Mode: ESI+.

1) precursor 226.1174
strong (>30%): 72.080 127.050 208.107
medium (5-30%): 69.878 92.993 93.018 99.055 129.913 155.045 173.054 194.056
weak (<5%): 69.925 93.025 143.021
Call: Losses from the precursor: H2O to 208.107. No formula scored well. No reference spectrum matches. Elutes at 1.7 min.

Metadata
Sample origin: Homo sapiens
Acquired on: LTQ Orbitrap
Study design: Postprandial urine metabolomics in a randomized, single-blinded, two-arm trial of bilberry (Vaccinium myrtillus) and blueberry (Vaccinium corymbosum) supplements. Urine was collected at baseline and several times after intake to follow metabolite kinetics. The data were used to test feature-based molecular networking with nutrition-specific spectral libraries.
Material: urine
Time: 24 h
Treatment: bilberry (Vaccinium myrtillus) supplement
Method: positive ionization, DDA, LTQ Orbitrap
Data set: FBMN Bilberry Blueberry Intervention Human Trial Urine
Accession: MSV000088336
